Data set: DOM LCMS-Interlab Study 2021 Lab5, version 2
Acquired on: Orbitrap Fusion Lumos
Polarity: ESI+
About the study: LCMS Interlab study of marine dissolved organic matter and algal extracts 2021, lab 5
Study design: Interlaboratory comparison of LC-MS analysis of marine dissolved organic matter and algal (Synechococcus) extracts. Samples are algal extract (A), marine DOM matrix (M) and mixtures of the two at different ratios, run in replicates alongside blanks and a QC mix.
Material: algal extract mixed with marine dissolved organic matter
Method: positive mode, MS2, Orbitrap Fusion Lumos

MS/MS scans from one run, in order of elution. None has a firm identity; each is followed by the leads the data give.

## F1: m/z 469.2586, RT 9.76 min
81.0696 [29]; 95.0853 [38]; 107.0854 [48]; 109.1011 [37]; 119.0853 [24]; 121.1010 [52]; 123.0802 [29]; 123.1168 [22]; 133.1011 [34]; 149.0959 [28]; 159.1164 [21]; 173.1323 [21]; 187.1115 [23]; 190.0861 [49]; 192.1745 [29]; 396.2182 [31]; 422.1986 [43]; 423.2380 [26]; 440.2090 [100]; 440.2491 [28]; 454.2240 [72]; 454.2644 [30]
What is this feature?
Tentative composition C28H37O6+.
Assigned peaks: m/z 81.0696 C6H9+; m/z 95.0853 C7H11+; m/z 107.0854 C8H11+; m/z 109.1011 C8H13+; m/z 119.0853 C9H11+; m/z 121.1010 C9H13+; m/z 123.0802 C8H11O+; m/z 123.1168 C9H15+; m/z 133.1011 C10H13+; m/z 149.0959 C10H13O+; m/z 159.1164 C12H15+; m/z 173.1323 C13H17+; m/z 187.1115 C13H15O+

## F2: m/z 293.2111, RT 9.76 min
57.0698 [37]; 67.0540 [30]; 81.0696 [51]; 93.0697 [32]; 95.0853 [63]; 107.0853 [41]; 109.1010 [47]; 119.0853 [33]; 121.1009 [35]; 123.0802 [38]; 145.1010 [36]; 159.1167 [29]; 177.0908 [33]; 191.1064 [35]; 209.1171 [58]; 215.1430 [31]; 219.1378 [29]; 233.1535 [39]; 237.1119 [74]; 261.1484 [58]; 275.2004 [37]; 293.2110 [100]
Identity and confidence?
The ion is C18H29O3+.
Assigned peaks: m/z 57.0698 C4H9+; m/z 67.0540 C5H7+; m/z 81.0696 C6H9+; m/z 93.0697 C7H9+; m/z 95.0853 C7H11+; m/z 107.0853 C8H11+; m/z 109.1010 C8H13+; m/z 119.0853 C9H11+; m/z 121.1009 C9H13+; m/z 123.0802 C8H11O+; m/z 145.1010 C11H13+; m/z 159.1167 C12H15+; m/z 177.0908 C11H13O2+; m/z 191.1064 C12H15O2+; m/z 209.1171 C12H17O3+ (C6H12 lost); m/z 215.1430 C15H19O+ (C3H10O2 lost); m/z 219.1378 C14H19O2+ (C4H10O lost); m/z 233.1535 C15H21O2+ (C3H8O lost); m/z 275.2004 C18H27O2+ (H2O lost); m/z 293.2110 C18H29O3+ precursor

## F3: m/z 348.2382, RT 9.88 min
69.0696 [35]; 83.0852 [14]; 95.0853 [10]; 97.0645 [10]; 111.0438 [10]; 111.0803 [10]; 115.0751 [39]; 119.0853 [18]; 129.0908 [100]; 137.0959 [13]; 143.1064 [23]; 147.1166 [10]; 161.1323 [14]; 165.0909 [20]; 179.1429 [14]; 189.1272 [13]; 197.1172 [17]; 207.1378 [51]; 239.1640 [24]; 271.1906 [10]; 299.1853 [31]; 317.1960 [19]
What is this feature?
Likely formula C17H30O6 ([M+NH4]+, ion C17H34NO6+).
Assigned peaks: m/z 69.0696 C5H9+; m/z 83.0852 C6H11+; m/z 95.0853 C7H11+; m/z 97.0645 C6H9O+; m/z 111.0438 C6H7O2+; m/z 111.0803 C7H11O+; m/z 115.0751 C6H11O2+; m/z 119.0853 C9H11+; m/z 129.0908 C7H13O2+; m/z 137.0959 C9H13O+; m/z 143.1064 C8H15O2+; m/z 147.1166 C11H15+; m/z 161.1323 C12H17+; m/z 165.0909 C10H13O2+; m/z 179.1429 C12H19O+; m/z 189.1272 C13H17O+; m/z 239.1640 C14H23O3+; m/z 271.1906 C15H27O4+ (C2H7NO2 lost); m/z 299.1853 C16H27O5+ (CH7NO lost); m/z 317.1960 C16H29O6+ (CH5N lost)

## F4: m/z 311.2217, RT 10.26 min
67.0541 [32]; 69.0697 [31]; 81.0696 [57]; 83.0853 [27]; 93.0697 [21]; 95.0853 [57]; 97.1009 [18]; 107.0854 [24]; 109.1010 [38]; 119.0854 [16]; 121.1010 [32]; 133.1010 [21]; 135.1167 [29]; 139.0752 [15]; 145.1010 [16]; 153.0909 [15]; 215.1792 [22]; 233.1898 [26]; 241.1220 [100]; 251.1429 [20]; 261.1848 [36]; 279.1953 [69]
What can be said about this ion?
The ion is C18H31O4+.
Assigned peaks: m/z 67.0541 C5H7+; m/z 69.0697 C5H9+; m/z 81.0696 C6H9+; m/z 83.0853 C6H11+; m/z 93.0697 C7H9+; m/z 95.0853 C7H11+; m/z 97.1009 C7H13+; m/z 107.0854 C8H11+; m/z 109.1010 C8H13+; m/z 119.0854 C9H11+; m/z 121.1010 C9H13+; m/z 133.1010 C10H13+; m/z 135.1167 C10H15+; m/z 139.0752 C8H11O2+; m/z 145.1010 C11H13+; m/z 153.0909 C9H13O2+; m/z 215.1792 C16H23+ (C2H8O4 lost); m/z 233.1898 C16H25O+ (C2H6O3 lost); m/z 261.1848 C17H25O2+ (CH6O2 lost); m/z 279.1953 C17H27O3+ (CH4O lost)

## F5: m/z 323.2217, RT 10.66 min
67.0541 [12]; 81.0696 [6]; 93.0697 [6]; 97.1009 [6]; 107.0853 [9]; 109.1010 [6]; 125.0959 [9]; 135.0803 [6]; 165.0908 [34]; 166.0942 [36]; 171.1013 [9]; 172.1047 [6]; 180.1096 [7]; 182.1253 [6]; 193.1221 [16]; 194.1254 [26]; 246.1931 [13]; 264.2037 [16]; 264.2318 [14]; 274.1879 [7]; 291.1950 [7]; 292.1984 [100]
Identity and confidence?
The ion is C19H31O4+. This scan alone may not settle the call. Some main peaks are unassigned, so the spectrum may be mixed.

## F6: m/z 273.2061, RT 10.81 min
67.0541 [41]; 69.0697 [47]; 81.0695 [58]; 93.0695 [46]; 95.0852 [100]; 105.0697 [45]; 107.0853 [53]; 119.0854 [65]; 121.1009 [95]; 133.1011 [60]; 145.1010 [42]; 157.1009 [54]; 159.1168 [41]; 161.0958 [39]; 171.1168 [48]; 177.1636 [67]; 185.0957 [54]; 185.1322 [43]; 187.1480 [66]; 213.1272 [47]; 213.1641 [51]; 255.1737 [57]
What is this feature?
Likely formula C15H28O4 ([M+H]+, ion C15H29O4+).
Assigned peaks: m/z 67.0541 C5H7+; m/z 69.0697 C5H9+; m/z 81.0695 C6H9+; m/z 93.0695 C7H9+; m/z 95.0852 C7H11+; m/z 105.0697 C8H9+; m/z 107.0853 C8H11+; m/z 119.0854 C9H11+; m/z 121.1009 C9H13+; m/z 133.1011 C10H13+; m/z 145.1010 C11H13+; m/z 157.1009 C12H13+; m/z 159.1168 C12H15+; m/z 171.1168 C13H15+; m/z 177.1636 C13H21+ (C2H8O4 lost); m/z 185.1322 C14H17+ (CH12O4 lost); m/z 187.1480 C14H19+ (CH10O4 lost)

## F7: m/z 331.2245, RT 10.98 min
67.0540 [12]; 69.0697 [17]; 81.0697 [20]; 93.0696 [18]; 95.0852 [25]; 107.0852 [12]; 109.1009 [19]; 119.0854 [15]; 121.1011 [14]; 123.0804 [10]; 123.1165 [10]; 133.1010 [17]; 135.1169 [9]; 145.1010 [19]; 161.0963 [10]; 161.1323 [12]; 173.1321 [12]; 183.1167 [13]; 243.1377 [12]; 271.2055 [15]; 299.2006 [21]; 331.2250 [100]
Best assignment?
A weak lead: FA 18:3;O methyl ester, C19H32O3, [M+Na]+. Another ion of the same compound would help confirm this.
Assigned peaks: m/z 67.0540 C5H7+; m/z 69.0697 C5H9+; m/z 81.0697 C6H9+; m/z 93.0696 C7H9+; m/z 95.0852 C7H11+; m/z 107.0852 C8H11+; m/z 109.1009 C8H13+; m/z 119.0854 C9H11+; m/z 121.1011 C9H13+; m/z 123.0804 C8H11O+; m/z 123.1165 C9H15+; m/z 133.1010 C10H13+; m/z 135.1169 C10H15+; m/z 145.1010 C11H13+; m/z 161.0963 C11H13O+; m/z 161.1323 C12H17+; m/z 173.1321 C13H17+; m/z 271.2055 C19H27O+ (H5NaO2 lost); m/z 331.2250 C19H32NaO3+ precursor

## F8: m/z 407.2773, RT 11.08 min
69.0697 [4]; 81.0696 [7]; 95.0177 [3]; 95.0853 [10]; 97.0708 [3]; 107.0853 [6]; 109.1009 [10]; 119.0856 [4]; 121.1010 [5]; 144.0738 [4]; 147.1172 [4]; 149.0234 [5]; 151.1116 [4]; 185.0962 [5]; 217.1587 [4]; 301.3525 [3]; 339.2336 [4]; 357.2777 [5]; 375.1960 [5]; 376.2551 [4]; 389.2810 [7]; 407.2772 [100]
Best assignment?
Tentative composition C22H40NaO5+. Another ion of the same compound would help confirm this.
Assigned peaks: m/z 69.0697 C5H9+; m/z 81.0696 C6H9+; m/z 95.0853 C7H11+; m/z 107.0853 C8H11+; m/z 109.1009 C8H13+; m/z 119.0856 C9H11+; m/z 121.1010 C9H13+; m/z 147.1172 C11H15+; m/z 151.1116 C10H15O+; m/z 185.0962 C13H13O+; m/z 217.1587 C15H21O+; m/z 407.2772 C22H40NaO5+ precursor

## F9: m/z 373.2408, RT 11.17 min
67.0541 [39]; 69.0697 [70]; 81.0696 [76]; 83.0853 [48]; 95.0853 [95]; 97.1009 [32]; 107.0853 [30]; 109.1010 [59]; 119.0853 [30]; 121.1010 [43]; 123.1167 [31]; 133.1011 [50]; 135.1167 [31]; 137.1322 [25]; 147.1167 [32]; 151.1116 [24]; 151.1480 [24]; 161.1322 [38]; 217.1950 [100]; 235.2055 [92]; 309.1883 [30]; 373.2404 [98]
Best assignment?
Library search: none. Candidate ion formulas, none certain: C20H37O4S+ 0.61. If right, neutral C20H36O4S, [M+H]+. Assuming C20H37O4S+: peaks explained: 309.1883 C18H29O2S+, 235.2055 C16H27O+, 217.1950 C16H25+, 161.1322 C12H17+, 151.1480 C11H19+, 151.1116 C10H15O+, 147.1167 C11H15+, 137.1322 C10H17+, 135.1167 C10H15+, 133.1011 C10H13+, 123.1167 C9H15+, 121.1010 C9H13+, 119.0853 C9H11+, 109.1010 C8H13+, 107.0853 C8H11+, 97.1009 C7H13+, 95.0853 C7H11+, 83.0853 C6H11+, 81.0696 C6H9+, 69.0697 C5H9+, 67.0541 C5H7+.

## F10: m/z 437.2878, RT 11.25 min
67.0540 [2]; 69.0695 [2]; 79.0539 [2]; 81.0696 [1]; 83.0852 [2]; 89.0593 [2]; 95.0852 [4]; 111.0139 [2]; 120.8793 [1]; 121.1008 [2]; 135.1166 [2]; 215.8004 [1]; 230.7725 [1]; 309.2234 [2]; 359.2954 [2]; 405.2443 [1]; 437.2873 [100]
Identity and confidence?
Likely formula C23H42O6 ([M+Na]+, ion C23H42NaO6+). Another ion of the same compound would help confirm this.
Assigned peaks: m/z 67.0540 C5H7+; m/z 69.0695 C5H9+; m/z 79.0539 C6H7+; m/z 81.0696 C6H9+; m/z 83.0852 C6H11+; m/z 95.0852 C7H11+; m/z 121.1008 C9H13+; m/z 135.1166 C10H15+; m/z 437.2873 C23H42NaO6+ precursor

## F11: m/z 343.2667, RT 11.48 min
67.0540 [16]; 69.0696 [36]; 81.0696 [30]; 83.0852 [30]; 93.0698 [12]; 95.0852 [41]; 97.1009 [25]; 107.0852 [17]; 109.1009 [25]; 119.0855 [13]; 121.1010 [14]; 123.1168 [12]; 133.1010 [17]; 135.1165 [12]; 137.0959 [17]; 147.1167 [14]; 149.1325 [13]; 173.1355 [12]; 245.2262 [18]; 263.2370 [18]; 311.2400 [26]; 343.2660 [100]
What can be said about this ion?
Tentative composition C20H39O2S+.
Assigned peaks: m/z 67.0540 C5H7+; m/z 69.0696 C5H9+; m/z 81.0696 C6H9+; m/z 83.0852 C6H11+; m/z 93.0698 C7H9+; m/z 95.0852 C7H11+; m/z 97.1009 C7H13+; m/z 107.0852 C8H11+; m/z 109.1009 C8H13+; m/z 119.0855 C9H11+; m/z 121.1010 C9H13+; m/z 123.1168 C9H15+; m/z 133.1010 C10H13+; m/z 135.1165 C10H15+; m/z 137.0959 C9H13O+; m/z 147.1167 C11H15+; m/z 149.1325 C11H17+; m/z 173.1355 C10H21S+; m/z 245.2262 C18H29+ (C2H10O2S lost); m/z 263.2370 C18H31O+ (C2H8OS lost); m/z 311.2400 C19H35OS+ (CH4O lost); m/z 343.2660 C20H39O2S+ precursor

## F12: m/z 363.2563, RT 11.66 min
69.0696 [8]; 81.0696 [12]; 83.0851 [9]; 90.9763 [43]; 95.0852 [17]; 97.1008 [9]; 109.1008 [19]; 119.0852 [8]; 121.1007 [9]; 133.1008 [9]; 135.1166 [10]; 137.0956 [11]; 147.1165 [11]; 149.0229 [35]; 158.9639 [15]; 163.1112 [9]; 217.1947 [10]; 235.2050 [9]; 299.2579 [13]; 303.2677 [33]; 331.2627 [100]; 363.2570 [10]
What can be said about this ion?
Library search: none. Formula: undetermined. Small ions: 163.1112 C11H15O+, 147.1165 C11H15+, 137.0956 C9H13O+, 135.1166 C10H15+, 133.1008 C10H13+, 121.1007 C9H13+, 119.0852 C9H11+, 109.1008 C8H13+, 97.1008 C7H13+, 95.0852 C7H11+, 83.0851 C6H11+, 81.0696 C6H9+, 69.0696 C5H9+.

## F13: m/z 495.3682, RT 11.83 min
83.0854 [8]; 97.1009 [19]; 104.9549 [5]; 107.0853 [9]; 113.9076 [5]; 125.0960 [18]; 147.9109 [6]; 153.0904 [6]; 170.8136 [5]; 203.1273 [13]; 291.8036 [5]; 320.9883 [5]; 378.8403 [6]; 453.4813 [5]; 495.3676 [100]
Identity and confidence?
Tentative composition C29H51O6+. This scan alone may not settle the call.
Assigned peaks: m/z 83.0854 C6H11+; m/z 97.1009 C7H13+; m/z 107.0853 C8H11+; m/z 125.0960 C8H13O+; m/z 153.0904 C9H13O2+; m/z 203.1273 C10H19O4+; m/z 495.3676 C29H51O6+ precursor

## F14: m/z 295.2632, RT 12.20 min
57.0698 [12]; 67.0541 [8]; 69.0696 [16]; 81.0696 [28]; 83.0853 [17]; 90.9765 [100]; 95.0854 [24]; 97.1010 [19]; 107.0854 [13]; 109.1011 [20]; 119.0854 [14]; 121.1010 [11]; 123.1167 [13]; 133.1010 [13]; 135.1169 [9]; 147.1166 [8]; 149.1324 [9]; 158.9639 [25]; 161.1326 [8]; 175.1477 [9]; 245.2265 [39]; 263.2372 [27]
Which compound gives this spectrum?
The ion is C19H35O2+. Likely class: Fatty Acyls.
Assigned peaks: m/z 57.0698 C4H9+; m/z 67.0541 C5H7+; m/z 69.0696 C5H9+; m/z 81.0696 C6H9+; m/z 83.0853 C6H11+; m/z 95.0854 C7H11+; m/z 97.1010 C7H13+; m/z 107.0854 C8H11+; m/z 109.1011 C8H13+; m/z 119.0854 C9H11+; m/z 121.1010 C9H13+; m/z 123.1167 C9H15+; m/z 133.1010 C10H13+; m/z 135.1169 C10H15+; m/z 147.1166 C11H15+; m/z 149.1324 C11H17+; m/z 161.1326 C12H17+; m/z 245.2265 C18H29+ (CH6O2 lost); m/z 263.2372 C18H31O+ (CH4O lost)

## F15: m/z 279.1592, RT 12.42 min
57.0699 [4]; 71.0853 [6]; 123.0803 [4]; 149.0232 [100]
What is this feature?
Likely Dibutyl phthalate, CCCCOC(=O)c1ccccc1C(=O)OCCCC or a close isomer (C16H22O4, [M+H]+). Likely class: Benzene and substituted derivatives.
Assigned peaks: m/z 57.0699 C4H9+; m/z 71.0853 C5H11+; m/z 123.0803 C8H11O+; m/z 149.0232 C8H5O3+
Ranked candidates for C16H22O4 [M+H]+: Dibutyl phthalate, CCCCOC(=O)c1ccccc1C(=O)OCCCC 0.79; Diisobutyl phthalate, CC(C)COC(=O)c1ccccc1C(=O)OCC(C)C 0.06; something else 0.15

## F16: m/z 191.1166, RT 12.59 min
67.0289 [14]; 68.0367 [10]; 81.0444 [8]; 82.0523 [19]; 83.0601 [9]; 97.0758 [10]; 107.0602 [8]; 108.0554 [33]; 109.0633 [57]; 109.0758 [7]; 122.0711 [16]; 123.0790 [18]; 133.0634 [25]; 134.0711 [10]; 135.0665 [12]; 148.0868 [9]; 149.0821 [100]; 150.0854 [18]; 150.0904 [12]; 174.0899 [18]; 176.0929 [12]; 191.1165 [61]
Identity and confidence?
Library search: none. Formula: undetermined. Losses from the precursor: NH3 to 174.0899. Small ions: 149.0821 C7H9N4+, 148.0868 C8H10N3+, 135.0665 C6H7N4+, 134.0711 C7H8N3+, 122.0711 C6H8N3+, 109.0758 C6H9N2+, 107.0602 C6H7N2+, 97.0758 C5H9N2+, 83.0601 C4H7N2+, 81.0444 C4H5N2+, 67.0289 C3H3N2+.

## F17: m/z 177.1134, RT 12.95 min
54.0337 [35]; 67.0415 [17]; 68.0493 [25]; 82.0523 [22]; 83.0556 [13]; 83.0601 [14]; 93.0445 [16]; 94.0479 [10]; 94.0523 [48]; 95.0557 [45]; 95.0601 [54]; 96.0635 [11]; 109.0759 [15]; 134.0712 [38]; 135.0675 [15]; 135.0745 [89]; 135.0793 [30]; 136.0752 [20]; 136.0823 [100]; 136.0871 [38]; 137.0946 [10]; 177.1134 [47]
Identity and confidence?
Tentative composition C9H13N4+.
Assigned peaks: m/z 54.0337 C3H4N+; m/z 68.0493 C4H6N+; m/z 83.0601 C4H7N2+ (C5H6N2 lost); m/z 93.0445 C5H5N2+ (C4H8N2 lost); m/z 94.0523 C5H6N2+•; m/z 95.0601 C5H7N2+ (C4H6N2 lost); m/z 109.0759 C6H9N2+ (C3H4N2 lost); m/z 134.0712 C7H8N3+ (C2H5N lost); m/z 135.0793 C7H9N3+•; m/z 136.0871 C7H10N3+ (C2H3N lost); m/z 177.1134 C9H13N4+ precursor

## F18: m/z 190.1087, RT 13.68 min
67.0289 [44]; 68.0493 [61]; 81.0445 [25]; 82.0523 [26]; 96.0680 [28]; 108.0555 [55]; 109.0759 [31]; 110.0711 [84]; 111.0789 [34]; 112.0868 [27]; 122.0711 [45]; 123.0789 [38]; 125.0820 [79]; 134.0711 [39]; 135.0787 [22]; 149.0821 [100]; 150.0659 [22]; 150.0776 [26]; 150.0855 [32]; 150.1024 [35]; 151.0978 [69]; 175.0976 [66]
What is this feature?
The ion is C9H12N5+. This scan alone may not settle the call.
Assigned peaks: m/z 67.0289 C3H3N2+; m/z 68.0493 C4H6N+; m/z 81.0445 C4H5N2+; m/z 108.0555 C5H6N3+ (C4H6N2 lost); m/z 109.0759 C6H9N2+ (C3H3N3 lost); m/z 110.0711 C5H8N3+ (C4H4N2 lost); m/z 112.0868 C5H10N3+ (C4H2N2 lost); m/z 122.0711 C6H8N3+ (C3H4N2 lost); m/z 123.0789 C6H9N3+•; m/z 125.0820 C5H9N4+ (C4H3N lost); m/z 134.0711 C7H8N3+ (C2H4N2 lost); m/z 135.0787 C7H9N3+•; m/z 149.0821 C7H9N4+ (C2H3N lost); m/z 150.0776 C6H8N5+ (C3H4 lost); m/z 150.1024 C8H12N3+ (CN2 lost); m/z 151.0978 C7H11N4+ (C2HN lost)

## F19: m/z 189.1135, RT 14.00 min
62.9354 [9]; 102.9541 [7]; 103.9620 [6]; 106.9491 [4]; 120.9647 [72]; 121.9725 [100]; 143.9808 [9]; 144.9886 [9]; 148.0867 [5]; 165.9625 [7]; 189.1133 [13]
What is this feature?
The ion is C10H13N4+. This scan alone may not settle the call. Some main peaks are unassigned, so the spectrum may be mixed.

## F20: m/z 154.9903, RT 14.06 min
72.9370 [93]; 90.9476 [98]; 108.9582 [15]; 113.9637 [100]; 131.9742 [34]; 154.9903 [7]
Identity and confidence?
Likely inorganic or metal-containing ion.

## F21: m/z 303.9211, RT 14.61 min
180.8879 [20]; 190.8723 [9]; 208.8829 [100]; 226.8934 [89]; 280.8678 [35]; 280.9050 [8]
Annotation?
Likely inorganic or metal-containing ion.

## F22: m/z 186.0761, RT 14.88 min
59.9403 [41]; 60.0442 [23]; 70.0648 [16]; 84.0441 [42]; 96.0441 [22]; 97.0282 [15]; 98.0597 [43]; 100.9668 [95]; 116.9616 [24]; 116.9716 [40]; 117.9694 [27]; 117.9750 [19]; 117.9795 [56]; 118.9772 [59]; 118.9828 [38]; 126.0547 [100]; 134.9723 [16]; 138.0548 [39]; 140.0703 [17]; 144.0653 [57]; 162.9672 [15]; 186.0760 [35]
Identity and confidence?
The ion is C8H12NO4+.
